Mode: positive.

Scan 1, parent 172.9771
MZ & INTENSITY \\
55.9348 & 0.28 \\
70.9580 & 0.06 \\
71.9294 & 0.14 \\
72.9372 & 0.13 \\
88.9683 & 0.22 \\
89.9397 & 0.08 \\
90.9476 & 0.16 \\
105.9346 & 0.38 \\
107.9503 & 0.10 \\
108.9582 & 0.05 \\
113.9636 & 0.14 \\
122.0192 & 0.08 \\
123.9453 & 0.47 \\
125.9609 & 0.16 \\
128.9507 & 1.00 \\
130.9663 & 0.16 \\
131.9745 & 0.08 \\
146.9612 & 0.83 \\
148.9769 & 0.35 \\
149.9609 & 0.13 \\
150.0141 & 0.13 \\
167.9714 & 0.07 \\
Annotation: Likely inorganic or metal-containing ion. Estimated probability 0.80. RT = 25 s

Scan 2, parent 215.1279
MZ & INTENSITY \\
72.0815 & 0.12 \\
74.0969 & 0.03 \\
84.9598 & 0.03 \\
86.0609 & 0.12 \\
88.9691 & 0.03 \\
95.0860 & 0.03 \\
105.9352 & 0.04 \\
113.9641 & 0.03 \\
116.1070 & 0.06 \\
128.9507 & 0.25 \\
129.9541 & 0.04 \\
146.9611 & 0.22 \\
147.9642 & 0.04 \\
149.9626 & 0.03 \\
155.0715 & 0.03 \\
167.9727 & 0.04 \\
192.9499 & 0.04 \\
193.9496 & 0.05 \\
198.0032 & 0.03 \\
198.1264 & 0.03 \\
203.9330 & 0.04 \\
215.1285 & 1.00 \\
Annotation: Ion formula probably C11H19O4+. Another ion of the same compound would help confirm this. RT = 26 s

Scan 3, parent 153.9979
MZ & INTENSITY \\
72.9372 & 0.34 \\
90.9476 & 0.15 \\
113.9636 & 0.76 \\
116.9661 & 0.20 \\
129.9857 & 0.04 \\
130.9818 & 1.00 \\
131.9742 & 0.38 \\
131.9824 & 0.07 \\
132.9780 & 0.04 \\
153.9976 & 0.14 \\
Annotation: Likely inorganic or metal-containing ion. Estimated probability 0.80. RT = 26 s

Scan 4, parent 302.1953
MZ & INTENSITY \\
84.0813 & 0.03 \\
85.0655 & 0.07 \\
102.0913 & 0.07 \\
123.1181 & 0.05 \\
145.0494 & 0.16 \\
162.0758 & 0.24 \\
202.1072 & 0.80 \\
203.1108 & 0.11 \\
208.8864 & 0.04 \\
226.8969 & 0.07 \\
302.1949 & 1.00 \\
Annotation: [M+H]+ of C15H27NO5, probably CC1(C)CC(O)CC(C)(C)N1CCOC(=O)CCC(=O)O. Estimated probability 0.72. RT = 27 s.
Peak formulas, by exact mass: 84.0813: C5H10N+ tetrahydropyridinium (piperidine type); 85.0655: C5H9O+; 102.0913: C5H12NO+; 145.0494: C6H9O4+ (piece *CCOC(=O)CCC(=O)O); 162.0758: C6H12NO4+; 202.1072: C9H16NO4+; 302.1949: precursor
Possible structures for C15H27NO5 [M+H]+ (probability): CC1(C)CC(O)CC(C)(C)N1CCOC(=O)CCC(=O)O 0.72; something else 0.28

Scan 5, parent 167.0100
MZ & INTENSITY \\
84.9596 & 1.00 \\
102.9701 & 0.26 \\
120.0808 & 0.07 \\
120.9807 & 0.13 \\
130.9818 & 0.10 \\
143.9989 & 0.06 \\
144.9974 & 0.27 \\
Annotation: Likely inorganic or metal-containing ion. Estimated probability 0.80. RT = 28 s

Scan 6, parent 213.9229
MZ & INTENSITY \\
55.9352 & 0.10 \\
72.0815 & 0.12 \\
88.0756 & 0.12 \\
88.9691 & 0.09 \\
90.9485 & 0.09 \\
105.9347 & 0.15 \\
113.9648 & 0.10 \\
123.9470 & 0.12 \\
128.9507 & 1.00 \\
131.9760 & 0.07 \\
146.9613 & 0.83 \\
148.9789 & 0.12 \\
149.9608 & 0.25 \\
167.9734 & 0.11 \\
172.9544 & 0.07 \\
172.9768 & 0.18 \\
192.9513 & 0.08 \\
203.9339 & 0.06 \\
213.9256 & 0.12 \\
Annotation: Likely inorganic or metal-containing ion. Estimated probability 0.80. RT = 29 s

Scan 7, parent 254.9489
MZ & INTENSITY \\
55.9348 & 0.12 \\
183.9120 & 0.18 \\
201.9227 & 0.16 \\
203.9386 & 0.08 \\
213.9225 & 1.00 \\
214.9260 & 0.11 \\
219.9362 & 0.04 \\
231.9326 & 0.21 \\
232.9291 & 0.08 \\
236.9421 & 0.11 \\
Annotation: Likely inorganic or metal-containing ion. Estimated probability 0.80. RT = 30 s

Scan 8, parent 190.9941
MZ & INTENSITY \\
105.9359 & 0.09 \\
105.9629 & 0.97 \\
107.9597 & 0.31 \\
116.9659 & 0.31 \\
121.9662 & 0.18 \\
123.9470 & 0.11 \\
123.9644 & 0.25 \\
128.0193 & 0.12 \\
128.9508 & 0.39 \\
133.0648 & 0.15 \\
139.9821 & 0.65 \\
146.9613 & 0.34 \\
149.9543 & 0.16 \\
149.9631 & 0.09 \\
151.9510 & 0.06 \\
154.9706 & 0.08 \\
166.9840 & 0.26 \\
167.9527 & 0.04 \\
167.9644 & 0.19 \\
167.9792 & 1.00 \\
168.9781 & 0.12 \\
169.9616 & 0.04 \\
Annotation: Likely inorganic or metal-containing ion. Estimated probability 0.80. RT = 31 s

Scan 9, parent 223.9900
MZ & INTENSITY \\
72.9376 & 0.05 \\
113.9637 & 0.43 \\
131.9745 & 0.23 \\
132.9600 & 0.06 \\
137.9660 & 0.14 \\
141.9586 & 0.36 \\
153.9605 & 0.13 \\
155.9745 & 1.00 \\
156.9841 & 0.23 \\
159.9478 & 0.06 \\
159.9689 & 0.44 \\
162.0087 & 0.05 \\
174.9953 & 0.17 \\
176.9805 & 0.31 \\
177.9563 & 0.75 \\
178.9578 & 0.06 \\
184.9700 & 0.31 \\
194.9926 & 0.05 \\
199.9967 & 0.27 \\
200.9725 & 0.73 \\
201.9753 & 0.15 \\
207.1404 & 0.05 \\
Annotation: Likely inorganic or metal-containing ion. Estimated probability 0.80. RT = 31 s

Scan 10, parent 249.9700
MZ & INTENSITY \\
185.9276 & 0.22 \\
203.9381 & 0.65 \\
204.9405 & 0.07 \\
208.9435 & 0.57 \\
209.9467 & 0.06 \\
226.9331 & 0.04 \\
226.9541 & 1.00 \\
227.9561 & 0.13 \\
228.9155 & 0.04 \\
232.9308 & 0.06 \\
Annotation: Likely inorganic or metal-containing ion. Estimated probability 0.80. RT = 33 s

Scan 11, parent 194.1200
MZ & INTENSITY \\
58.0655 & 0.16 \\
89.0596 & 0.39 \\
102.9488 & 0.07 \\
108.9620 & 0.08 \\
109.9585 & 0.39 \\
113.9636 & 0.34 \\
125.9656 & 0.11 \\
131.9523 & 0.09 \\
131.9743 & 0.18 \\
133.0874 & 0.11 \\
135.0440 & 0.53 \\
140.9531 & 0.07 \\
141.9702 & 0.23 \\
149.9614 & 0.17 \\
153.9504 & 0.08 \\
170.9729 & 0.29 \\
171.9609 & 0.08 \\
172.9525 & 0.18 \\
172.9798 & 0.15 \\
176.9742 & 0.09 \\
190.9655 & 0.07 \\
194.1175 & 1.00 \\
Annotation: Likely formula C11H15NO2 ([M+H]+, ion C11H16NO2+). RT = 34 s

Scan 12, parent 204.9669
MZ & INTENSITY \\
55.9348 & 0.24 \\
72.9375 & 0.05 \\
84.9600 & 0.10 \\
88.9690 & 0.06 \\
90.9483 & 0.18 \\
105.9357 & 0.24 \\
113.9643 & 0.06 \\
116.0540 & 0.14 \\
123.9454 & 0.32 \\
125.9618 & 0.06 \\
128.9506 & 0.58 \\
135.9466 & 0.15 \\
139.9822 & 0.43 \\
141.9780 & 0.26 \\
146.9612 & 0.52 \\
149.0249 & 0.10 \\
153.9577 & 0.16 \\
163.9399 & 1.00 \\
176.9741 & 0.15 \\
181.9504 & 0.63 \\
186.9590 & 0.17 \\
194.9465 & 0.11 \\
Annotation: Likely inorganic or metal-containing ion. Estimated probability 0.80. RT = 35 s

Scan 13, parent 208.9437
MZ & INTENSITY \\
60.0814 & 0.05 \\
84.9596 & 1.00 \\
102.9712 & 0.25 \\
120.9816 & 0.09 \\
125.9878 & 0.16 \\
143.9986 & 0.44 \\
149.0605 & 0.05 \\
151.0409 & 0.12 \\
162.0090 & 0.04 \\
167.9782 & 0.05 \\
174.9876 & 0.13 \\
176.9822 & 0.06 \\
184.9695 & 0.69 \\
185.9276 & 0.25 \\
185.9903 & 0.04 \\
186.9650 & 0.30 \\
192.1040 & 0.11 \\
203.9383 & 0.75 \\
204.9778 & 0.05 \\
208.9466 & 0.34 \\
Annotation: Likely inorganic or metal-containing ion. Estimated probability 0.80. RT = 36 s

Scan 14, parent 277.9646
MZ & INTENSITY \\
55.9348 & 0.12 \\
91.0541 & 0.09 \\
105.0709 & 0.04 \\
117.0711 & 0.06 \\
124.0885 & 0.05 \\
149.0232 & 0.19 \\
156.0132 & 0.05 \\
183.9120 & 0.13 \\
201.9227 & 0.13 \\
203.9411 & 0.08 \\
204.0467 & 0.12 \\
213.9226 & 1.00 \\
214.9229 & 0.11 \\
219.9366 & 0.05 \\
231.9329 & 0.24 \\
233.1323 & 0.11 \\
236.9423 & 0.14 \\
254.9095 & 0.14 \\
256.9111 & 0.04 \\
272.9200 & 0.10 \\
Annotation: Likely inorganic or metal-containing ion. Estimated probability 0.80. RT = 37 s

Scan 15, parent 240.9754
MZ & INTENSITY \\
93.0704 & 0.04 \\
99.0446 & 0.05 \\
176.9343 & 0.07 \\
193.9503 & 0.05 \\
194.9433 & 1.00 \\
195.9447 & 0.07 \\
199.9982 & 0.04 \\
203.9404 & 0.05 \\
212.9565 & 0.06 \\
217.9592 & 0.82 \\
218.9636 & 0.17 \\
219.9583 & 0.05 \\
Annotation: Likely inorganic or metal-containing ion. Estimated probability 0.80. RT = 37 s

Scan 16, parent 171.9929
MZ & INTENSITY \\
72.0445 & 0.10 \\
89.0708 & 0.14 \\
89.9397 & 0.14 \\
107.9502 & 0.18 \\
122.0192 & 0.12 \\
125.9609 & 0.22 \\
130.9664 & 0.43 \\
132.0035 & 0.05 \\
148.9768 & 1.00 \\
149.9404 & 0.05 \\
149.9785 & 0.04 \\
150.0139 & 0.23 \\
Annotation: Likely inorganic or metal-containing ion. Estimated probability 0.80. RT = 40 s

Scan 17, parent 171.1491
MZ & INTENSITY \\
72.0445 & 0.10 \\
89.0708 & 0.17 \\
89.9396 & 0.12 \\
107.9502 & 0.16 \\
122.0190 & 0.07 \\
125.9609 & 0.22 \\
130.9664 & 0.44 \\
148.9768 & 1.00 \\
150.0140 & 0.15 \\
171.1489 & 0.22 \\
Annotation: Ion formula probably C9H19N2O+. Much of the strong signal is not assigned to this ion. RT = 40 s

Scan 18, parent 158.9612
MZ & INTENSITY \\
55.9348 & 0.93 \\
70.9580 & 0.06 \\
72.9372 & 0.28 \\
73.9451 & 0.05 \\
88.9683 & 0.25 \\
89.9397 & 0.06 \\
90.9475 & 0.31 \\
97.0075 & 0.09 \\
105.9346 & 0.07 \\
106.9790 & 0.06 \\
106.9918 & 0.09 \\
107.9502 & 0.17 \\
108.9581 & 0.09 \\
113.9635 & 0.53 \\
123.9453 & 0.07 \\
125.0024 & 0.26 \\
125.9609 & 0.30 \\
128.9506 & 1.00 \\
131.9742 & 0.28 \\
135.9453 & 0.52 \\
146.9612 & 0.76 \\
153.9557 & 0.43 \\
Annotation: Likely inorganic or metal-containing ion. Estimated probability 0.80. RT = 40 s

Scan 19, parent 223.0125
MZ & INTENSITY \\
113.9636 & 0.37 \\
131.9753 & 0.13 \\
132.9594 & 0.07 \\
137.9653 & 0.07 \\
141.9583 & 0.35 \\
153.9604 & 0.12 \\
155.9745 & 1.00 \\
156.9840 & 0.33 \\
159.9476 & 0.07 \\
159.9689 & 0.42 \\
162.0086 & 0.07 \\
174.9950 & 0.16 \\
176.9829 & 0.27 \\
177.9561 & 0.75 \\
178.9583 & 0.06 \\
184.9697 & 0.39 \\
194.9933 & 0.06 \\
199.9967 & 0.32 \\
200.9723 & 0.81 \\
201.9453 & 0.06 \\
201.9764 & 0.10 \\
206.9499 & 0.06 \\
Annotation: Likely inorganic or metal-containing ion. Estimated probability 0.80. RT = 41 s

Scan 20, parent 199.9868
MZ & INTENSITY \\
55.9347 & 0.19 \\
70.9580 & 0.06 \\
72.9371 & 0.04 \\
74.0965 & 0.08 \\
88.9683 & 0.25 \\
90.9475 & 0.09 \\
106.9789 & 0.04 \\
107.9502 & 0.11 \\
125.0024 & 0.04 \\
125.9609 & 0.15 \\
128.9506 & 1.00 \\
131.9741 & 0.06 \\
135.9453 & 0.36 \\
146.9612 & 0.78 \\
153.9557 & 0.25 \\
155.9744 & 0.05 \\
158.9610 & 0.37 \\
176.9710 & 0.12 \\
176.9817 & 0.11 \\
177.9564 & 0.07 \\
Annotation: Likely inorganic or metal-containing ion. Estimated probability 0.80. RT = 42 s

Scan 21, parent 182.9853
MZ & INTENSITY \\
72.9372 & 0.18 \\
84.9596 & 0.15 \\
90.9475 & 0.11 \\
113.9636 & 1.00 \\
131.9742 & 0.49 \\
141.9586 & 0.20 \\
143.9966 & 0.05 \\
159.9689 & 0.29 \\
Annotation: Likely inorganic or metal-containing ion. Estimated probability 0.80. RT = 42 s

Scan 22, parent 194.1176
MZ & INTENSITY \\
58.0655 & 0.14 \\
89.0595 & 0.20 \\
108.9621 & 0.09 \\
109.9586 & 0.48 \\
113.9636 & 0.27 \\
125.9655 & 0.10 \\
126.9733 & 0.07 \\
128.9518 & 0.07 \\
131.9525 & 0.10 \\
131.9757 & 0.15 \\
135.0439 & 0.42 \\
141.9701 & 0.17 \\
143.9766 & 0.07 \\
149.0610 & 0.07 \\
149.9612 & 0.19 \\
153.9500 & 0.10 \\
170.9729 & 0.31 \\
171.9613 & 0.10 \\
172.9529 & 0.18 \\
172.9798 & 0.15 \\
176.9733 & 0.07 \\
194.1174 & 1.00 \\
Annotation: Ion formula probably C11H16NO2+. Much of the strong signal is not assigned to this ion. RT = 44 s

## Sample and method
Acquired on: Q Exactive
Study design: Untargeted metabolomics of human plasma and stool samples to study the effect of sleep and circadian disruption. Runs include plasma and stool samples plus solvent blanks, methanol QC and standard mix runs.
Method: C18 RP-UHPLC, positive mode, Q Exactive
Run type: blank
Project: ONR HumanStudy
